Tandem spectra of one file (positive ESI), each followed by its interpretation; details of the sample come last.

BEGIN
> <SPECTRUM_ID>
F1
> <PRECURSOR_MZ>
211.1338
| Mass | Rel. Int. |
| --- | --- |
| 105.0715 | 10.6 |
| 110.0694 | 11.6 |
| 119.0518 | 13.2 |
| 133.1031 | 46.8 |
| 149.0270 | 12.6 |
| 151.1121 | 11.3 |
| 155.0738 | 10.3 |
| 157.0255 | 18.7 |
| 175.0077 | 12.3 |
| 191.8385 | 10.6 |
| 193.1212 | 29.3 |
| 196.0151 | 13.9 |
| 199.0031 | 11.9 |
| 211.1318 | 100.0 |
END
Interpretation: C12H19O3+; most likely C12H18O3 as [M+H]+. No structure assigned. Much of the strong signal is not assigned to this ion. RT 162 s.

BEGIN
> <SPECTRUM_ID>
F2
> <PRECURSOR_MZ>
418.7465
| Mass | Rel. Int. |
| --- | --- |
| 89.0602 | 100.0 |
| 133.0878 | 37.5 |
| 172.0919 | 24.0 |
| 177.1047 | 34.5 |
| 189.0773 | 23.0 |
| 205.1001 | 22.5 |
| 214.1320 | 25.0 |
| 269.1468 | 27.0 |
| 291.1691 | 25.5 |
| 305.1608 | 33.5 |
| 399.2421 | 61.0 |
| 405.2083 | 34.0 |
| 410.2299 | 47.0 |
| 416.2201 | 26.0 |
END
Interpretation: Low-mass fragments fit 89.0602 C4H9O2+. RT 187 s.

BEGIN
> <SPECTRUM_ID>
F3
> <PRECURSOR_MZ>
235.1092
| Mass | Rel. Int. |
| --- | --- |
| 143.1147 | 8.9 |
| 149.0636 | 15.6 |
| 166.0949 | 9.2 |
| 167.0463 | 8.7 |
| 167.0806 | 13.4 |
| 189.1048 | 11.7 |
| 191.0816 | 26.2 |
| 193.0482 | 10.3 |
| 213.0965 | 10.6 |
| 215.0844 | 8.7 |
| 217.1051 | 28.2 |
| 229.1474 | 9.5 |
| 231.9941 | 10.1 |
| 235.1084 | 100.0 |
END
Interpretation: Ion formula probably C12H15N2O3+. This scan alone may not settle the call. RT 171 s.

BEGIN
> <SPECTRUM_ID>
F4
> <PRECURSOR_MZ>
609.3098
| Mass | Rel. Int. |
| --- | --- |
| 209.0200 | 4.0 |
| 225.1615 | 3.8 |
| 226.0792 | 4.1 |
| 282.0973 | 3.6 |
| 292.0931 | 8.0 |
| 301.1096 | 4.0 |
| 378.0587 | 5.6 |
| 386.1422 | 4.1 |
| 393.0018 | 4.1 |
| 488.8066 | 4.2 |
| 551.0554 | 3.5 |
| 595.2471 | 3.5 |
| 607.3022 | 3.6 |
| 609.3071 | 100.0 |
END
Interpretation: Composition C26H50NaO14+; not identified further. This ion alone may not settle the call. RT 172 s.

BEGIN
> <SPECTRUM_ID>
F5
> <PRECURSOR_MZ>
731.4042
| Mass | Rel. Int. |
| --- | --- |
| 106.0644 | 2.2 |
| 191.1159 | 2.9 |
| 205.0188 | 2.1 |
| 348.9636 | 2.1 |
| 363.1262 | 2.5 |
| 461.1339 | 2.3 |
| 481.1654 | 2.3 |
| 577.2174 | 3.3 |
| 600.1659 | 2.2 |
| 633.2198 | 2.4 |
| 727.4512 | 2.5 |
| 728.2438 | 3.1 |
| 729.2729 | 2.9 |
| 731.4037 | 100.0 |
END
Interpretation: Ion formula probably C31H64NaO17+. This ion alone may not settle the call. RT 180 s.

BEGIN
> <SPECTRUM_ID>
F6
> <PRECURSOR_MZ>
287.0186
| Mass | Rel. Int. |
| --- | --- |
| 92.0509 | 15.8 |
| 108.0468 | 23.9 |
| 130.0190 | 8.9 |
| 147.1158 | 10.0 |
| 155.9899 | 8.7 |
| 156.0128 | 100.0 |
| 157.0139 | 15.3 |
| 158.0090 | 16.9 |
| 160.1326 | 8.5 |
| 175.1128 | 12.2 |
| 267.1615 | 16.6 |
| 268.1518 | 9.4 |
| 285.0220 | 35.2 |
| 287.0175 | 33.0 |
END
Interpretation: No confident match or formula. RT 167 s.

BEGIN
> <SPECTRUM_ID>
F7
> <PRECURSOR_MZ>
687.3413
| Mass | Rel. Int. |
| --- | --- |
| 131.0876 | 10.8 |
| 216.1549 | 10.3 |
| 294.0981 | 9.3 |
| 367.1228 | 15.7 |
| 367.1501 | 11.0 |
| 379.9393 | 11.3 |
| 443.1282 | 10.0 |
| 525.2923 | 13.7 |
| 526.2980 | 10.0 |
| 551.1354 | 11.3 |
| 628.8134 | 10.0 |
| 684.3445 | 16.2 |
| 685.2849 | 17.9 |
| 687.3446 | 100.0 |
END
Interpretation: Ion formula probably C28H56NaO17+. This scan alone may not settle the call. RT 161 s.

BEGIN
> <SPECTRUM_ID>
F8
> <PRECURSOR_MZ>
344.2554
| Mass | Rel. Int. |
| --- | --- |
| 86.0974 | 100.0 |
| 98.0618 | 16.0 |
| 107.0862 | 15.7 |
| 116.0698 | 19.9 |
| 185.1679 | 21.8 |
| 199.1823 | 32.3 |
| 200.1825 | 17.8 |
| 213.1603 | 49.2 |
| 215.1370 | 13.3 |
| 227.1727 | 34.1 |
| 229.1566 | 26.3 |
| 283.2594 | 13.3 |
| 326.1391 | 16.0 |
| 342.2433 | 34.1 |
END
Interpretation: Low-mass fragments fit 116.0698 C5H10NO2+, 107.0862 C8H11+. RT 167 s.

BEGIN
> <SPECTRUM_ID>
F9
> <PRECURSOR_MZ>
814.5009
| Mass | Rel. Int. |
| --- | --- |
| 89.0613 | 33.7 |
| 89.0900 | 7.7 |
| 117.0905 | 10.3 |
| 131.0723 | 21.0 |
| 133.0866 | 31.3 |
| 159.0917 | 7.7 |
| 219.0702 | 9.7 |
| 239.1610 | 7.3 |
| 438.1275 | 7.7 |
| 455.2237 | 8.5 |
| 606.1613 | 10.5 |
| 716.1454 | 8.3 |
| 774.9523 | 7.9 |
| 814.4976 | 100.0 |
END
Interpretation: Ion formula probably C35H76NO19+. This scan alone may not settle the call. RT 187 s.

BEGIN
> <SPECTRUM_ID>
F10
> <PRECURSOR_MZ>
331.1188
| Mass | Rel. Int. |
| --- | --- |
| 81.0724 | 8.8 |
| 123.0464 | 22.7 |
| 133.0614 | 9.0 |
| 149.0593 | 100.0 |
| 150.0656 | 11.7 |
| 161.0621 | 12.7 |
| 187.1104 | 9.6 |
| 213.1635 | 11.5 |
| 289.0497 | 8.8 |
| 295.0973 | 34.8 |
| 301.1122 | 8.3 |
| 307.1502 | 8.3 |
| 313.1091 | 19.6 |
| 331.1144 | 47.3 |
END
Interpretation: C18H19O6+; most likely C18H18O6 as [M+H]+. No structure assigned. Estimated probability 0.82. RT 172 s.
Fragment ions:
  149.0593 = C9H9O2+
  187.1104 = C13H15O+
  295.0973 = C18H15O4+ (loss of 2 H2O)
  331.1144 = precursor

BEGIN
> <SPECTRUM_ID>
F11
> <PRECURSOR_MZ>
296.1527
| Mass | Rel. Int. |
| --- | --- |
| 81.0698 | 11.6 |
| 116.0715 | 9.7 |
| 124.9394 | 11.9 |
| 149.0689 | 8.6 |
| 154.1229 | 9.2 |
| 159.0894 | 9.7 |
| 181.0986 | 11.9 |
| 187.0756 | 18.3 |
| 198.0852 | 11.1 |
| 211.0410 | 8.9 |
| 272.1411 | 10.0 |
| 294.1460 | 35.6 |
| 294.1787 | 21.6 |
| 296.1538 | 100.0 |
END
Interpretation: Low-mass fragments fit 154.1229 C9H16NO+, 81.0698 C6H9+. RT 174 s.

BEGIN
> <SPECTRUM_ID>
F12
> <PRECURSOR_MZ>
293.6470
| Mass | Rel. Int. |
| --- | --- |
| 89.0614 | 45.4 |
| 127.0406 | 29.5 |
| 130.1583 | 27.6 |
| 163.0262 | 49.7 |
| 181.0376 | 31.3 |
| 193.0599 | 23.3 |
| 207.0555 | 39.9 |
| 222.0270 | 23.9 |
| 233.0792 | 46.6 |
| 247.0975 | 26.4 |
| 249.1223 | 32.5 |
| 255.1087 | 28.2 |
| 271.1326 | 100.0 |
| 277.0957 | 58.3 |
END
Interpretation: Not annotated. RT 174 s.

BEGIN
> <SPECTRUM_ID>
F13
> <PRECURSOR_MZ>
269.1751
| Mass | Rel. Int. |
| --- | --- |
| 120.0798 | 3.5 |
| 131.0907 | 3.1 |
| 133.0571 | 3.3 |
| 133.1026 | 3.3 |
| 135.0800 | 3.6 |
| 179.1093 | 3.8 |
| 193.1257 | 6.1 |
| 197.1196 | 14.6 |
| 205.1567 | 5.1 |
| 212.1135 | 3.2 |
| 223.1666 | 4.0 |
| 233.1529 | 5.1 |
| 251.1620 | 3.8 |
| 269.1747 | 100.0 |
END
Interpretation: Precursor loses 2 H2O to 233.1529. Low-mass fragments fit 120.0798 C8H10N+. RT 162 s.

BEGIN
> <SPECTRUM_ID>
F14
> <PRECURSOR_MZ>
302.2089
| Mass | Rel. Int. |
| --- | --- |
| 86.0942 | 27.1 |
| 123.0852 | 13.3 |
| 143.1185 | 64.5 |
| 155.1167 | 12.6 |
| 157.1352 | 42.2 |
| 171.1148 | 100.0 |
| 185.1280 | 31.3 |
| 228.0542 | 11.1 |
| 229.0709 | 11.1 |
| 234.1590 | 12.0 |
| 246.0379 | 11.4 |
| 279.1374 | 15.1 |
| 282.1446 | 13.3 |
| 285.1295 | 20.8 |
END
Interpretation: Ion formula probably C14H28N3O4+. This scan alone may not settle the call. Much of the strong signal is not assigned to this ion. RT 145 s.

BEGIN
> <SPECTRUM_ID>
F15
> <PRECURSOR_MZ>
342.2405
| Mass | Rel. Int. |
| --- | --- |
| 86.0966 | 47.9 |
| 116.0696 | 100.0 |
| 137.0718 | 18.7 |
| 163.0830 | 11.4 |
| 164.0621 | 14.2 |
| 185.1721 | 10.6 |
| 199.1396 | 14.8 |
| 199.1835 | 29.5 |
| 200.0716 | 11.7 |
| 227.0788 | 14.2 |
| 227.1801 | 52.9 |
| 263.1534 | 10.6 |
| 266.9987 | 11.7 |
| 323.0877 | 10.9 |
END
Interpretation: Ion formula probably C17H32N3O4+. This scan alone may not settle the call. RT 154 s.

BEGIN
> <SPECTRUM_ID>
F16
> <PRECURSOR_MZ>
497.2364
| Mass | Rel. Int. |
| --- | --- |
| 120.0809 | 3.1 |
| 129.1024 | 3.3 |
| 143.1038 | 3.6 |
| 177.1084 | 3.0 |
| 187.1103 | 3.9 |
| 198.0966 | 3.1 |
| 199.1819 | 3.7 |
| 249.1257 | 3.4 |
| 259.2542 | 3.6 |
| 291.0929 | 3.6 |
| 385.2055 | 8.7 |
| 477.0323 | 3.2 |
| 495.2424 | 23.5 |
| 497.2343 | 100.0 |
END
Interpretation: Low-mass fragments fit 129.1024 C6H13N2O+, 120.0809 C8H10N+. RT 163 s.

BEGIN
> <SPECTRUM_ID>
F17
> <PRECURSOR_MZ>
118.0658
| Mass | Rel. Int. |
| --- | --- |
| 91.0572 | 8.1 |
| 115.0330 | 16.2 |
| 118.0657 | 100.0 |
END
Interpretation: Composition C8H8N+; not identified further. This scan alone may not settle the call. RT 175 s.

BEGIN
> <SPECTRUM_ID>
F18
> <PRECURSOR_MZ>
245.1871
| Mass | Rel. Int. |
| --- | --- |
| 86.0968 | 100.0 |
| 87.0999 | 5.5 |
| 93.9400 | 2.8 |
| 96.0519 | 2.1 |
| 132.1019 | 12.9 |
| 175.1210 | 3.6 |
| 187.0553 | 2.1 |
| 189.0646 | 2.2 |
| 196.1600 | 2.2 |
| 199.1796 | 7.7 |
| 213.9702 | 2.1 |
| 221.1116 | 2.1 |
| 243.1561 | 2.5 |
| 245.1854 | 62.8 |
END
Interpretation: C12H25N2O3+; most likely C12H24N2O3 as [M+H]+. No structure assigned. Class: Carboxylic acids and derivatives. This scan alone may not settle the call. Estimated probability 0.81. RT 142 s.
Chance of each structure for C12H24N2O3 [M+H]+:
  Leucylleucine, CC(C)CC(N)C(=O)NC(CC(C)C)C(=O)O: 21%
  H-Leu-Ile-OH, CCC(C)C(NC(=O)C(N)CC(C)C)C(=O)O: 6%
  H-Ile-Leu-OH, CCC(C)C(N)C(=O)NC(CC(C)C)C(=O)O: 4%
  other: 69%
Fragment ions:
  86.0968 = C5H12N+
  132.1019 = C6H14NO2+
  199.1796 = C11H23N2O+ (loss of CH2O2)
  245.1854 = precursor

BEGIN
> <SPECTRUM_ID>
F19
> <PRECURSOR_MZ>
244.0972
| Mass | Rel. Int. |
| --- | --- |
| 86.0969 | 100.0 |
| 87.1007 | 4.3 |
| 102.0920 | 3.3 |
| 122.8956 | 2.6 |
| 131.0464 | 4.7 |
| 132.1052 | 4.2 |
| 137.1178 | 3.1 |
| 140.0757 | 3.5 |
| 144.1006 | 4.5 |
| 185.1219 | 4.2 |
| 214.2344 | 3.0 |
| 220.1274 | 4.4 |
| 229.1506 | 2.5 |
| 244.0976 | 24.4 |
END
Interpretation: Ion formula probably C14H14NO3+. This scan alone may not settle the call. RT 141 s.

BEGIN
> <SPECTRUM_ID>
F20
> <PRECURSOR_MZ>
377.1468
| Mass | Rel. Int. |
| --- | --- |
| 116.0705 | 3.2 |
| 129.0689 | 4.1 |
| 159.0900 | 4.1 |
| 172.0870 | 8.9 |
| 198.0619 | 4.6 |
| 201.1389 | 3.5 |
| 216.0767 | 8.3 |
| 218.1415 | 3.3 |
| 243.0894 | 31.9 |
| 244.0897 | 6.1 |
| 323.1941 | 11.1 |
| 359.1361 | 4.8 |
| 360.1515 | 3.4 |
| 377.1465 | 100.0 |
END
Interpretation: [M+H]+ of C17H20N4O6, probably Riboflavin, Cc1cc2nc3c(=O)[nH]c(=O)nc-3n(CC(O)C(O)C(O)CO)c2cc1C. Estimated probability 0.78. RT 150 s.
Chance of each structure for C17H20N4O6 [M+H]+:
  Riboflavin, Cc1cc2nc3c(=O)[nH]c(=O)nc-3n(CC(O)C(O)C(O)CO)c2cc1C: 78%
  Cc1ccc2c(nc3c(=O)[nH]c(=O)nc-3n2CC(O)C(O)C(O)CO)c1C: 7%
  Cc1cc2nc3[nH]c(=O)n(CC(O)C(O)C(O)CO)c(=O)c3nc2cc1C: 4%
  Cc1ccc2nc3c(=O)[nH]c(=O)nc-3n(CC(O)C(O)C(O)CO)c2c1C: 3%
  other: 8%
Fragment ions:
  116.0705 = C5H10NO2+
  129.0689 = C10H9+
  172.0870 = C10H10N3+
  198.0619 = C8H10N2O4+•
  201.1389 = C13H17N2+
  216.0767 = C11H10N3O2+
  218.1415 = C13H18N2O+•
  243.0894 = C14H13NO3+•
  359.1361 = C17H19N4O5+ (loss of H2O)
  377.1465 = precursor

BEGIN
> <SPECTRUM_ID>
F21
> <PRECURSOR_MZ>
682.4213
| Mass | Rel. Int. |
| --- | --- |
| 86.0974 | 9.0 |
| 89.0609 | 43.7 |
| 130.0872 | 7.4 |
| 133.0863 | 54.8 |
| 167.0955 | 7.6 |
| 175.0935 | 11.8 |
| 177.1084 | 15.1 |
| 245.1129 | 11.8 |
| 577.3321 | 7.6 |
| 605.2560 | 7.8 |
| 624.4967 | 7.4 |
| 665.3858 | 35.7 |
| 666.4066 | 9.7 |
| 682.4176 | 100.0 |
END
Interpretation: Ion formula probably C29H64NO16+. This scan alone may not settle the call. RT 175 s.

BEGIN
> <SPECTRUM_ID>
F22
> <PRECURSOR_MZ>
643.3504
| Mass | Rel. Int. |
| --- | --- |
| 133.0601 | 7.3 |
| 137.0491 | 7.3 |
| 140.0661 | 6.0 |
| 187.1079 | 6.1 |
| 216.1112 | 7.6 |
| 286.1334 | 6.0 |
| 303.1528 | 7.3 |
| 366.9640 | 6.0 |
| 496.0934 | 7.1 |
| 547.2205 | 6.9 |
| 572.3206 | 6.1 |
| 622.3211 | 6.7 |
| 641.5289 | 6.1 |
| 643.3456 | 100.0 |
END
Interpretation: Ion formula probably C27H56NaO15+. This ion alone may not settle the call. RT 173 s.

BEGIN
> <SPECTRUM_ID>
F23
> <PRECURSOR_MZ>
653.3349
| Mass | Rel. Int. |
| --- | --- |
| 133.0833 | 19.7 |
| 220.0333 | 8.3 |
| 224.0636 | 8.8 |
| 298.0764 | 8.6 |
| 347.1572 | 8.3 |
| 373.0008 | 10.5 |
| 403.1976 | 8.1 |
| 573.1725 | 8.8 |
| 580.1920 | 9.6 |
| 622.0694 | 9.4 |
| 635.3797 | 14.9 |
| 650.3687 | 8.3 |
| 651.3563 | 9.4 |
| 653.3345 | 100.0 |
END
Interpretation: Ion formula probably C28H54NaO15+. This ion alone may not settle the call. RT 176 s.

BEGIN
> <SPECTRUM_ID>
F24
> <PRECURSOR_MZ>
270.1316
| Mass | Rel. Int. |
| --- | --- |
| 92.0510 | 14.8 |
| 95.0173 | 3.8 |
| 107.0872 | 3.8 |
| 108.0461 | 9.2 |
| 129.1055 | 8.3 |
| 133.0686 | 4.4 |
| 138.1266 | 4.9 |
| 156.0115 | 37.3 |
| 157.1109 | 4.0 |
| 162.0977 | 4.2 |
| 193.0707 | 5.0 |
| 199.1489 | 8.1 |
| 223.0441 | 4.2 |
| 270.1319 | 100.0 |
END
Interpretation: Composition C11H21NNaO5+; not identified further. This ion alone may not settle the call. RT 156 s.

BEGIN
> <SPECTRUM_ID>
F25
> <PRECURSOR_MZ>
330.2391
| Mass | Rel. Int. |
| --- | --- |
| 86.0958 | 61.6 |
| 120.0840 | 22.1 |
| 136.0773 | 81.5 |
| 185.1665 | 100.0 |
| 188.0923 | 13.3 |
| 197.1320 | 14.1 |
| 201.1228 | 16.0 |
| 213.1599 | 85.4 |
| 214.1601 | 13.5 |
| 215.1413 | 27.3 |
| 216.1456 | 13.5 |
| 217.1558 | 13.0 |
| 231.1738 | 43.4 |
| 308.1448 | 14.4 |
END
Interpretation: Ion formula probably C16H32N3O4+. Estimated probability 0.57. RT 154 s.
Chance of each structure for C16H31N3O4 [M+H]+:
  Leu-Val-Val, CC(C)CC(N)C(=O)NC(C(=O)NC(C(=O)O)C(C)C)C(C)C: 15%
  Val-Ile-Val, CCC(C)C(NC(=O)C(N)C(C)C)C(=O)NC(C(=O)O)C(C)C: 6%
  Ile-Val-Val, CCC(C)C(N)C(=O)NC(C(=O)NC(C(=O)O)C(C)C)C(C)C: 6%
  Val-Leu-Val, CC(C)CC(NC(=O)C(N)C(C)C)C(=O)NC(C(=O)O)C(C)C: 5%
  other: 68%
Fragment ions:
  86.0958 = C5H12N+
  188.0923 = C8H14NO4+
  197.1320 = C15H17+
  201.1228 = C9H17N2O3+
  213.1599 = C11H21N2O2+
  217.1558 = C13H19N3+•
  231.1738 = C14H21N3+•

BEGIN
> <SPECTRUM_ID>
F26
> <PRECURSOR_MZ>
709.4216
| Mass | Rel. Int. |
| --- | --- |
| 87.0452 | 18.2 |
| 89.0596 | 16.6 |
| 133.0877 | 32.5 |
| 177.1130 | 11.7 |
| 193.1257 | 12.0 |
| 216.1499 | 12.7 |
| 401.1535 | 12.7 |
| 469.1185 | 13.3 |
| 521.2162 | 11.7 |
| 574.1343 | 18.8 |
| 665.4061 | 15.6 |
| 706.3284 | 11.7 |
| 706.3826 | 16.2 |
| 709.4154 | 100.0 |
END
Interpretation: Ion formula probably C31H65O17+. This scan alone may not settle the call. Much of the strong signal is not assigned to this ion. RT 180 s.

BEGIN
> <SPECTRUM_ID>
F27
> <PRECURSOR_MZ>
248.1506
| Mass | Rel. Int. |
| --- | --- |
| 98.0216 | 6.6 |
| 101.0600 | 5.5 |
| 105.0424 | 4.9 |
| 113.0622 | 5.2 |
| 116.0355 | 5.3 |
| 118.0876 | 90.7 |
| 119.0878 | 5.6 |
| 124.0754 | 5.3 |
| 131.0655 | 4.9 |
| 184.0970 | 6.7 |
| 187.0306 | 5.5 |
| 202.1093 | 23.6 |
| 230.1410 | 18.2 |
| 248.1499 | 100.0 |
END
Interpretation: Ion formula probably C11H22NO5+. This scan alone may not settle the call. RT 156 s.

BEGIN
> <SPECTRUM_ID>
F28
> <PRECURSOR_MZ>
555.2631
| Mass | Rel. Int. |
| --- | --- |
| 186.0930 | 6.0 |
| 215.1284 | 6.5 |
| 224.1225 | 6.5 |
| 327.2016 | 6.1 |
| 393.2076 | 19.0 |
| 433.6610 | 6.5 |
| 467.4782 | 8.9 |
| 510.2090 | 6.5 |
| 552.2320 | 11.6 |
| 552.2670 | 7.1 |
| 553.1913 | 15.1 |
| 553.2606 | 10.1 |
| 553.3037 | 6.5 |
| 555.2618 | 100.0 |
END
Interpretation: Ion formula probably C22H44NaO14+. This scan alone may not settle the call. RT 145 s.

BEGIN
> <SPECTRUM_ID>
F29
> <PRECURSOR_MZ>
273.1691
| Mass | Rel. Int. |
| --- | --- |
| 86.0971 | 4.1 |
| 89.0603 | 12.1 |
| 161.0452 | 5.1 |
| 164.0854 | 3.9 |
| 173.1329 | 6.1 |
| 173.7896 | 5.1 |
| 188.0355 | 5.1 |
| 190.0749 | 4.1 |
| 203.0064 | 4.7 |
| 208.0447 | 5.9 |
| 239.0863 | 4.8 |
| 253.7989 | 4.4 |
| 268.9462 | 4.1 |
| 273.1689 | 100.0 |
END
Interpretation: Low-mass fragments fit 173.1329 C13H17+, 89.0603 C4H9O2+, 86.0971 C5H12N+. RT 175 s.

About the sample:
Species: Homo sapiens
Mass spectrometer: maXis
Study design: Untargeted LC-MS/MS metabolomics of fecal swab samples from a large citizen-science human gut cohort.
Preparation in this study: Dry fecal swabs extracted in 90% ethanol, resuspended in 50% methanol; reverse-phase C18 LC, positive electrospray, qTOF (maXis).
Material: feces
Clinical group: unhealthy (not otherwise specified)
Extract: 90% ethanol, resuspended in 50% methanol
Data set: AmericanGut3K dataset
